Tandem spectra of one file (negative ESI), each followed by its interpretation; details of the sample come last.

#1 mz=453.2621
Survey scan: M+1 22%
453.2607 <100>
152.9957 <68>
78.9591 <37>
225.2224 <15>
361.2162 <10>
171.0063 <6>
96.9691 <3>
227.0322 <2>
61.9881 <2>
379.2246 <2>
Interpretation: Tentatively the lipid LPG O-15:1 (C21H43O8P, [M-H]-). Retention 14.0 min. Collision energy 30.
Peaks: 78.9591 = O3P-; 96.9691 = H2O4P-; 152.9957 = C3H6O5P-; 171.0063 = C3H8O6P-; 225.2224 = C15H29O-; 453.2607 = precursor

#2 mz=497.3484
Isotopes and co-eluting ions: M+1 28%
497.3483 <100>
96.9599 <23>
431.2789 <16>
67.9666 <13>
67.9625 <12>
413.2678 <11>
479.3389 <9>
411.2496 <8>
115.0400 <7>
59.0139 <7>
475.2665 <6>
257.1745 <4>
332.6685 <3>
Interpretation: Best ion formula, uncertain: C28H49O7-. Retention 13.2 min. Collision energy 30.

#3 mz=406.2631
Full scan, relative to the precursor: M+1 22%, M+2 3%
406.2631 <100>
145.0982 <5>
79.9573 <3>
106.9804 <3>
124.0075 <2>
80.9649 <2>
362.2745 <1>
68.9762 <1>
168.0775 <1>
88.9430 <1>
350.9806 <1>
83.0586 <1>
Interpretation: Likely formula C20H41NO5S ([M-H]-, ion C20H40NO5S-). Retention 12.8 min. Collision energy 30.
Peaks: 80.9649 = HO3S-; 106.9804 = C2H3O3S-; 124.0075 = C2H6NO3S-; 362.2745 = C19H40NO3S-; 406.2631 = precursor
Ranked candidates for C20H41NO5S [M-H]-: CCCCCCC(O)CCCCCCCCCCC(=O)NCCS(=O)(=O)O (in silico): 5%; CCCCCCCCC(O)CCCCCCCCC(=O)NCCS(=O)(=O)O (in silico): 3%; CCCCCCCCCC(O)CCCCCCCC(=O)NCCS(=O)(=O)O (in silico): 3%; other: 89%

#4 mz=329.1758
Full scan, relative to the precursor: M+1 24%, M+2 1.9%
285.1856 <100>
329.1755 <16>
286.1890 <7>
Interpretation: Likely formula C20H26O4 ([M-H]-, ion C20H25O4-). Retention 13.1 min. Collision energy 30.
Peaks: 285.1856 = C19H25O2-; 329.1755 = precursor
Ranked candidates for C20H26O4 [M-H]-: Carnosol, CC(C)c1cc2c(c(O)c1O)C13CCCC(C)(C)C1CC2OC3=O: 15%; Jolkinolide B, CC1=C2C3OC34CCC3C(C)(C)CCCC3(C)C4C3OC23OC1=O: 9%; CCCc1cc(O)c2c(c1C(=O)O)OC(C)(CCC=C(C)C)C=C2: 6%; 15-Deoxypulic acid, C=C1CCC(C)C(C)(CCC2=CCOC2=O)CC=CC=C1C(=O)O: 4%; other: 66%

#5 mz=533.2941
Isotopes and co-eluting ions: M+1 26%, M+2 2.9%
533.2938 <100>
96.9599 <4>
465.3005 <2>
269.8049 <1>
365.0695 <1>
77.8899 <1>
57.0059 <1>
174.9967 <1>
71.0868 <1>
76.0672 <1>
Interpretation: Formula candidates: C24H46N4O5PS- (52% of fragment height); C30H45O6S- (43% of fragment height). Retention 12.8 min. Collision energy 30.

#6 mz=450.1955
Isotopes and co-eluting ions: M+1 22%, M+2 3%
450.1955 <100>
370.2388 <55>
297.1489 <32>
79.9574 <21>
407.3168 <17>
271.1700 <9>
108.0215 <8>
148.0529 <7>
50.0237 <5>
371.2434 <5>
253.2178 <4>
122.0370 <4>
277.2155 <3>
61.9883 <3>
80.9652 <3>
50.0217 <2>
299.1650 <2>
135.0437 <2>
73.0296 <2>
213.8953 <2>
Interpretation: Neutral losses: SO3 to 370.2388. Formula candidates: C23H32NO6S- (71% of fragment height). The first would be C23H33NO6S as [M-H]-. Under C23H32NO6S-: peaks explained: 370.2388 C23H32NO3-, 297.1489 C19H21O3-, 271.1700 C18H23O2-, 80.9652 HO3S-. Retention 12.9 min. Collision energy 30.

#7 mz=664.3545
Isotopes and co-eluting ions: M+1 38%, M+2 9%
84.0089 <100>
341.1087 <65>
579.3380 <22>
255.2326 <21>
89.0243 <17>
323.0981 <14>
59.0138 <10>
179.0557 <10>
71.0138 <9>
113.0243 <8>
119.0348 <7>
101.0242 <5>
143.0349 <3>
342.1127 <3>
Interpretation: Unassigned. Retention 13.2 min. Collision energy 30.

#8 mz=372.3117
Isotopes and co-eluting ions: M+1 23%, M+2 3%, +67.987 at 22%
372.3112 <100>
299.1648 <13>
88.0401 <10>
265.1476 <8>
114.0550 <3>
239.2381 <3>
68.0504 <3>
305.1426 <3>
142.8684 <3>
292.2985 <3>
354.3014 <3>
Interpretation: Best ion formula, uncertain: C21H42NO4-. Retention 13.2 min. Collision energy 30.

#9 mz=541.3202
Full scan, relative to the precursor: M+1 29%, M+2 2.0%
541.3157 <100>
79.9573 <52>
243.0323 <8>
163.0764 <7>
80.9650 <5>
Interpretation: Formula candidates: C29H49O7S- (62% of fragment height). Retention 13.2 min. Collision energy 30.

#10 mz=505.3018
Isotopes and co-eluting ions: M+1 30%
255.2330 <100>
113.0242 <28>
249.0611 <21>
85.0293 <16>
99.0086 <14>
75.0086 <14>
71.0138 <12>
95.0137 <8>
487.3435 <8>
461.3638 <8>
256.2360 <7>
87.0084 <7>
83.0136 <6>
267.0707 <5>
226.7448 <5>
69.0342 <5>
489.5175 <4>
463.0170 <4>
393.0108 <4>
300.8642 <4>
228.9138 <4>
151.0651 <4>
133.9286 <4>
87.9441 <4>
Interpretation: Formula candidates: C25H45O10- (68% of fragment height). Under C25H45O10-: assigned ions: 255.2330 C16H31O2-, 249.0611 C9H13O8-, 113.0242 C5H5O3-, 99.0086 C4H3O3-, 95.0137 C5H3O2-, 87.0084 C3H3O3-, 85.0293 C4H5O2-, 83.0136 C4H3O2-, 75.0086 C2H3O3-, 71.0138 C3H3O2-, 69.0342 C4H5O-. Retention 13.7 min. Collision energy 30.

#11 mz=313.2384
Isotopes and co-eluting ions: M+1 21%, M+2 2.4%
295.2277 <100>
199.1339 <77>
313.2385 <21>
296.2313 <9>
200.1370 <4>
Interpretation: Likely formula C18H34O4 ([M-H]-, ion C18H33O4-). Retention 13.0 min. Collision energy 30.
Peaks: 199.1339 = C11H19O3-; 295.2277 = C18H31O3-; 313.2385 = precursor
Ranked candidates for C18H34O4 [M-H]-: 8-[3-(2-hydroxyoctyl)oxiran-2-yl]octanoic acid, CCCCCCC(O)CC1OC1CCCCCCCC(=O)O: 8%; CCCCCCC(O)CC(=O)CCCCCCCCC(=O)O (in silico): 3%; other: 89%

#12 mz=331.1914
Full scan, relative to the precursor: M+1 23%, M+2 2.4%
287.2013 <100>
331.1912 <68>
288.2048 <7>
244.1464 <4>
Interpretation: Likely formula C20H28O4 ([M-H]-, ion C20H27O4-). Retention 13.6 min. Collision energy 30.
Peaks: 287.2013 = C19H27O2-; 331.1912 = precursor
Ranked candidates for C20H28O4 [M-H]-: Carnosic acid, CC(C)c1cc2c(c(O)c1O)C1(C(=O)O)CCCC(C)(C)C1CC2: 41%; Gibberellin A12, C=C1CC23CC1CCC2C1(C)CCCC(C)(C(=O)O)C1C3C(=O)O: 9%; CC1CCC2(C)C(C(=O)O)=CCCC2C1(C)CCC1=CC(=O)OC1: 5%; other: 45%

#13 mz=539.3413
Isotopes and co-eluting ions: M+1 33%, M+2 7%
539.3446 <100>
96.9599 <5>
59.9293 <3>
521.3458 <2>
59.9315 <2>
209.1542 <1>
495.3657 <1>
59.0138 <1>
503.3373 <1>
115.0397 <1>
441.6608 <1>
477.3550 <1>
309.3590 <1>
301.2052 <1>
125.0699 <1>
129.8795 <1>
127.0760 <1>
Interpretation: No confident match or formula. Retention 12.9 min. Collision energy 30.

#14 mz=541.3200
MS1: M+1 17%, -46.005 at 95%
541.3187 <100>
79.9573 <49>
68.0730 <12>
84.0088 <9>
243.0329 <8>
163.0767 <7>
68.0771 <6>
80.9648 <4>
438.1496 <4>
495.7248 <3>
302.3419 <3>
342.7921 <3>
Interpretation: Best ion formula, uncertain: C29H49O7S-. This ion alone may not settle the call. Retention 13.6 min. Collision energy 30.
Peaks: 80.9648 = HO3S-; 163.0767 = C10H11O2-; 243.0329 = C10H11O5S-; 541.3187 = precursor

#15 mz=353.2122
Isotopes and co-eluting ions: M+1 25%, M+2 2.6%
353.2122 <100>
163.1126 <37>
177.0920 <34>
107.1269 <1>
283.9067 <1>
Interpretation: Likely formula C23H30O3 ([M-H]-, ion C23H29O3-). Retention 13.9 min. Collision energy 30.
Peaks: 163.1126 = C11H15O-; 177.0920 = C11H13O2-; 353.2122 = precursor
Ranked candidates for C23H30O3 [M-H]-: Cc1cc(C(C)(C)C)cc(Cc2cc(C(C)(C)C)cc(C=O)c2O)c1O: 28%; other: 72%

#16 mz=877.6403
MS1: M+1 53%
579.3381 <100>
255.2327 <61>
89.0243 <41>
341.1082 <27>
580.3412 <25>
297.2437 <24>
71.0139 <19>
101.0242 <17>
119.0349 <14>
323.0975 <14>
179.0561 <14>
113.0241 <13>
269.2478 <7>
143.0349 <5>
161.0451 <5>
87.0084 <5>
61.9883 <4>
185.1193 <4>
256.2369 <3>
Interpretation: Not annotated. Retention 13.6 min. Collision energy 30.

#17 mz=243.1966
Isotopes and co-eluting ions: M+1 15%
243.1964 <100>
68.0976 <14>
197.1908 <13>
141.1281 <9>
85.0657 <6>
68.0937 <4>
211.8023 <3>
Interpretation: The ion is C14H27O3-. Retention 12.9 min. Collision energy 30.
Peaks: 85.0657 = C5H9O-; 141.1281 = C9H17O-; 197.1908 = C13H25O-; 243.1964 = precursor

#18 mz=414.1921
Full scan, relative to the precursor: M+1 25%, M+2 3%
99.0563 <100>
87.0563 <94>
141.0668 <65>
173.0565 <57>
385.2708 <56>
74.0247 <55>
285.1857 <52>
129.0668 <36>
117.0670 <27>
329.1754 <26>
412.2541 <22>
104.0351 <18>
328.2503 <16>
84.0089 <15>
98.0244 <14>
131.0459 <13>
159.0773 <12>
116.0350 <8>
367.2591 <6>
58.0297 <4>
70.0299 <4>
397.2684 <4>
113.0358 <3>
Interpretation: Best ion formula, uncertain: C23H28NO6-. Some main peaks are unassigned, so the spectrum may be mixed. Retention 13.1 min. Collision energy 30.

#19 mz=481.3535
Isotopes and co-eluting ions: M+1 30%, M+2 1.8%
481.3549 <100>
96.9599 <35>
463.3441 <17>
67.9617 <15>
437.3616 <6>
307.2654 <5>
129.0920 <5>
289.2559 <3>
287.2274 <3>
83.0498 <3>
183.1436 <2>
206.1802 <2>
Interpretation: Best ion formula, uncertain: C28H49O6-. Retention 13.8 min. Collision energy 30.

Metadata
MS platform: Thermo Scientific Q Exactive Plus
MassIVE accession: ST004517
